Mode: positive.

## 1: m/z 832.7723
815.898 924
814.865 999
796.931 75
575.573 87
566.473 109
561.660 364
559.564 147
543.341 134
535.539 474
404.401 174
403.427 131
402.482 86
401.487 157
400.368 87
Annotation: Best ion formula, uncertain: C53H102NO5+. tR 28.2 min.

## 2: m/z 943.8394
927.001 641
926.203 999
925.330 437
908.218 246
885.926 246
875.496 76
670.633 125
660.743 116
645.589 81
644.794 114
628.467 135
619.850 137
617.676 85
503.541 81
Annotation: Best ion formula, uncertain: C59H111N2O6+. This ion alone may not settle the call. tR 28.4 min.

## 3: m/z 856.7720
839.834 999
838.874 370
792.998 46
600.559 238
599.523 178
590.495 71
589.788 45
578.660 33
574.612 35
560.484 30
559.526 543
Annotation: Best ion formula, uncertain: C55H102NO5+. This scan alone may not settle the call. tR 27.8 min.

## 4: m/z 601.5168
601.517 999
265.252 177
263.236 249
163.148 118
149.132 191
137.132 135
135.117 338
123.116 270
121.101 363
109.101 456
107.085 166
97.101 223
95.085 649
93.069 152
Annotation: Best ion formula, uncertain: C39H69O4+. tR 28.0 min.
Peak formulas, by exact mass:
- 601.517 = C39H69O4+ (precursor)
- 265.252 = C18H33O+
- 263.236 = C18H31O+
- 163.148 = C12H19+
- 149.132 = C11H17+
- 137.132 = C10H17+
- 135.117 = C10H15+
- 123.116 = C9H15+
- 121.101 = C9H13+
- 109.101 = C8H13+
- 107.085 = C8H11+
- 97.101 = C7H13+
- 95.085 = C7H11+
- 93.069 = C7H9+

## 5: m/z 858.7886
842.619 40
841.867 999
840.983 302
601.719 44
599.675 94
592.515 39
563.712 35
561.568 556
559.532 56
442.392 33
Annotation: Best ion formula, uncertain: C55H104NO5+. This scan alone may not settle the call. Much of the strong signal is not assigned to this ion. tR 28.3 min.

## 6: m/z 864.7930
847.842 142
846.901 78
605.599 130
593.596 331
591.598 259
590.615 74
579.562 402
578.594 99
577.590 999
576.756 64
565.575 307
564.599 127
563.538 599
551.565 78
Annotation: Best ion formula, uncertain: C54H104NO6+. The selected precursor is its M+2 isotope peak. tR 28.3 min.

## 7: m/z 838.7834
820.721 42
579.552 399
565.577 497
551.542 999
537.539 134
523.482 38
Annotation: The ion is C52H104NO6+. This scan alone may not settle the call. tR 28.3 min.

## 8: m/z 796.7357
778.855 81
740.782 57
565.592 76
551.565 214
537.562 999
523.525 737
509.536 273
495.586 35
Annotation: The ion is C49H98NO6+. This scan alone may not settle the call. tR 27.7 min.

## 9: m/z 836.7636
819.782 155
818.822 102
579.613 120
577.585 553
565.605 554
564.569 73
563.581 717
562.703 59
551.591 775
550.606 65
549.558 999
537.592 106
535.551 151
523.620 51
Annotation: The ion is C52H102NO6+. This scan alone may not settle the call. tR 27.8 min.

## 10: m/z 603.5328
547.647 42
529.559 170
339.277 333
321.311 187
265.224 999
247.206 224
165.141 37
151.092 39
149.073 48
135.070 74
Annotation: The ion is C39H71O4+. This scan alone may not settle the call. Much of the strong signal is not assigned to this ion. tR 28.4 min.

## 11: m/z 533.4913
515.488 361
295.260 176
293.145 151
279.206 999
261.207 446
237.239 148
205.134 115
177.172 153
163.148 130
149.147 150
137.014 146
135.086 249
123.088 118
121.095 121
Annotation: Best ion formula, uncertain: C35H65O3+. This scan alone may not settle the call. Much of the strong signal is not assigned to this ion. tR 28.5 min.

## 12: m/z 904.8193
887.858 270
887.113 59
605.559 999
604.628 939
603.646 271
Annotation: Best ion formula, uncertain: C57H108NO6+. The selected precursor is its M+2 isotope peak. tR 28.3 min.

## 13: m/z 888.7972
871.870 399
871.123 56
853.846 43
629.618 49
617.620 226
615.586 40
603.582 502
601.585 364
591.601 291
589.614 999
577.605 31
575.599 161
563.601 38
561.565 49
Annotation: Best ion formula, uncertain: C56H106NO6+. tR 28.1 min.

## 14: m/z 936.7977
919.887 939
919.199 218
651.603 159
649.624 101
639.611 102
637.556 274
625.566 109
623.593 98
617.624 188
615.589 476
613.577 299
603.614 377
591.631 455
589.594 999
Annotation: Best ion formula, uncertain: C60H106NO6+. tR 27.7 min.

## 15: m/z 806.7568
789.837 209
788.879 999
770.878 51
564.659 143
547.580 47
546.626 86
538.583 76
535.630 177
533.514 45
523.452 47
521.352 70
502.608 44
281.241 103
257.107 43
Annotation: Best ion formula, uncertain: C51H100NO5+. tR 28.1 min.

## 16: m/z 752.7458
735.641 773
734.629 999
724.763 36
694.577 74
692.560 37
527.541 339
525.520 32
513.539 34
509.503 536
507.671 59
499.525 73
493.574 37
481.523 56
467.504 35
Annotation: Best ion formula, uncertain: C48H98NO4+. This scan alone may not settle the call. tR 28.6 min.

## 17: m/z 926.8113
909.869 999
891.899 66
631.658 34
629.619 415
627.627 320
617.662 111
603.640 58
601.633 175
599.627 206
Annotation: Best ion formula, uncertain: C59H108NO6+. This scan alone may not settle the call. Much of the strong signal is not assigned to this ion. tR 28.0 min.

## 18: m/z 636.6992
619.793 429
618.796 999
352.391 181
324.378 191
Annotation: Likely inorganic or metal-containing ion. This scan alone may not settle the call. tR 28.3 min.

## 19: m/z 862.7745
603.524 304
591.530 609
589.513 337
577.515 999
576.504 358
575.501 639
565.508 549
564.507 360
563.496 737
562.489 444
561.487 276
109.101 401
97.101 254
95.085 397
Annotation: Best ion formula, uncertain: C54H102NO6+. The selected precursor is its M+2 isotope peak. tR 27.8 min.

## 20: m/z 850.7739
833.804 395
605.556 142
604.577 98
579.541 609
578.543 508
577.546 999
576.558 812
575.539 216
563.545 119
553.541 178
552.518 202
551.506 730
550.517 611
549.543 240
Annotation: The ion is C53H102NO6+. The selected precursor is its M+2 isotope peak. tR 27.9 min.

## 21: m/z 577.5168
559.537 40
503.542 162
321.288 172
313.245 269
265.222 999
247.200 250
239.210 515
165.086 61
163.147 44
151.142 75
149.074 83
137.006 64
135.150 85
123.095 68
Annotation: The ion is C37H69O4+. This scan alone may not settle the call. Much of the strong signal is not assigned to this ion. tR 28.4 min.

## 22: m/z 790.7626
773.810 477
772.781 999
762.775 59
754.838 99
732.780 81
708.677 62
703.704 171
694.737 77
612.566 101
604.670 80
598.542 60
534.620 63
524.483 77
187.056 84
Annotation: Best ion formula, uncertain: C51H100NO4+. This scan alone may not settle the call. tR 28.5 min.

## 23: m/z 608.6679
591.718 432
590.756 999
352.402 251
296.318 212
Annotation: Best ion formula, uncertain: C41H86NO+. tR 27.9 min.

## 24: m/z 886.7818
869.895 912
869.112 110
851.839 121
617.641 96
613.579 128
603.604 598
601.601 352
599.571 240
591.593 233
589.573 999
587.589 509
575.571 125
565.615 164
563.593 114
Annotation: Best ion formula, uncertain: C56H104NO6+. tR 27.9 min.

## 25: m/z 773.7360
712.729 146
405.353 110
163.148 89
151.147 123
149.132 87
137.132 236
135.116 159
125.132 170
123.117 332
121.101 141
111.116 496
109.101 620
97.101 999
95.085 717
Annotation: Best ion formula, uncertain: C51H97O4+. tR 28.5 min.
Peak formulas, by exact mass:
- 163.148 = C12H19+
- 151.147 = C11H19+
- 149.132 = C11H17+
- 137.132 = C10H17+
- 135.116 = C10H15+
- 125.132 = C9H17+
- 123.117 = C9H15+
- 121.101 = C9H13+
- 111.116 = C8H15+
- 109.101 = C8H13+
- 97.101 = C7H13+
- 95.085 = C7H11+

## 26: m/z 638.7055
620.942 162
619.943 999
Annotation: Likely inorganic or metal-containing ion. This scan alone may not settle the call. tR 27.9 min.

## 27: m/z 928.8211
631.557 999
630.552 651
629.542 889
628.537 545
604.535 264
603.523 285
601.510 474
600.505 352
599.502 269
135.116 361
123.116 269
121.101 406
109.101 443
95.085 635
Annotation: The ion is C59H108NO6+. The selected precursor is its M+2 isotope peak. tR 28.1 min.

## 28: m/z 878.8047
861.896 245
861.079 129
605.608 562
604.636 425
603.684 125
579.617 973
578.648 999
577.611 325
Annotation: Best ion formula, uncertain: C55H106NO6+. The selected precursor is its M+2 isotope peak. tR 28.4 min.

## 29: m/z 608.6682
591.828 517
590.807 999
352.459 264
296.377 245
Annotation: Best ion formula, uncertain: C41H86NO+. This scan alone may not settle the call. tR 27.8 min.

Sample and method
Source given for the study: soil microbial community
Mass spectrometer: LTQ Orbitrap Velos Pro
Study design: Arid grassland soil was dried at 45 C for 7 days to simulate summer drought, then wet to 19% water content. The soil lipidome was profiled over the first 180 min after wet-up, compared with the dry soil at 0 min.
Run details: material: arid grassland soil; method: LC-MS/MS positive mode, reversed-phase lipidomics; treatment: rewetting with water to 19% gravimetric water; time: 20 min after wet-up
Data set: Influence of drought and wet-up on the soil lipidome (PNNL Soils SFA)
Keywords: soil lipidomics, drought, wet-up
